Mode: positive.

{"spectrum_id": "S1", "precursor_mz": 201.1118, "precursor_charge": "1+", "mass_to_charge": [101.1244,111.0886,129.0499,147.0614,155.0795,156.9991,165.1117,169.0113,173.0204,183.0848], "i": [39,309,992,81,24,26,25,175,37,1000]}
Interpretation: Ion formula probably C10H17O4+. This scan alone may not settle the call. Much of the strong signal is not assigned to this ion. Eluted at 1.2 min.

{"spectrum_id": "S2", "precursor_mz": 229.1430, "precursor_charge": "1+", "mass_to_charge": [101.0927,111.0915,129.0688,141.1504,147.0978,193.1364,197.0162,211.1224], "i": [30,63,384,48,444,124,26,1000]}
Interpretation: Ion formula probably C12H21O4+. This scan alone may not settle the call. Much of the strong signal is not assigned to this ion. Eluted at 1.2 min.

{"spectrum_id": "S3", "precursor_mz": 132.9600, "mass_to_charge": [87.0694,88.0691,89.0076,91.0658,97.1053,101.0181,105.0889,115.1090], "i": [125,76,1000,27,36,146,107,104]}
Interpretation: Likely inorganic or metal-containing ion. This scan alone may not settle the call. Estimated probability 0.78. Eluted at 1.2 min.

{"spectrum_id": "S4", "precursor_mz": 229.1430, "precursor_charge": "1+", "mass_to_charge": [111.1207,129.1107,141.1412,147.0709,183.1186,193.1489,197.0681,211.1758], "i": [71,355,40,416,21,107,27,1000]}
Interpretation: Ion formula C12H21O4+; adduct and structure open. This scan alone may not settle the call. Much of the strong signal is not assigned to this ion. Eluted at 1.2 min.

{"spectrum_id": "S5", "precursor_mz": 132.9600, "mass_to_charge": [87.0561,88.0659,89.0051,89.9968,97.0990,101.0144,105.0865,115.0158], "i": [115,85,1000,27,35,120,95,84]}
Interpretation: Likely inorganic or metal-containing ion. This scan alone may not settle the call. Estimated probability 0.78. Eluted at 1.2 min.

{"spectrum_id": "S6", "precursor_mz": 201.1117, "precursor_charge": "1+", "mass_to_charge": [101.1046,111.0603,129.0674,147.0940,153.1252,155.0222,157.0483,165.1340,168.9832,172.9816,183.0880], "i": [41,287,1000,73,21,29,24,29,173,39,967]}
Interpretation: Ion formula probably C10H17O4+. This scan alone may not settle the call. Much of the strong signal is not assigned to this ion. Eluted at 1.2 min.

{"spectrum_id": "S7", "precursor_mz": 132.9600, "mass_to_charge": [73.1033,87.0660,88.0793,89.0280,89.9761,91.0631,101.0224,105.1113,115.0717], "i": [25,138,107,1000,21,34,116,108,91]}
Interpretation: Likely inorganic or metal-containing ion. This scan alone may not settle the call. Estimated probability 0.78. Eluted at 1.3 min.

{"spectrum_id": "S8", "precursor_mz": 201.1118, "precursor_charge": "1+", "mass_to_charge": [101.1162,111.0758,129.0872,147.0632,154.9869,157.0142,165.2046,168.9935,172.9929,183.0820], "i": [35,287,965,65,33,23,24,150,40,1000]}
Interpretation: Ion formula probably C10H17O4+. This scan alone may not settle the call. Much of the strong signal is not assigned to this ion. Eluted at 1.3 min.

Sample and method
Organism: Homo sapiens
Acquired on: LTQ Orbitrap Velos (Thermo Scientific)
Preparation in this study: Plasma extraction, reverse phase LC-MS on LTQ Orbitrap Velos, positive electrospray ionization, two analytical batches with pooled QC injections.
Sample: material: maternal plasma
Study: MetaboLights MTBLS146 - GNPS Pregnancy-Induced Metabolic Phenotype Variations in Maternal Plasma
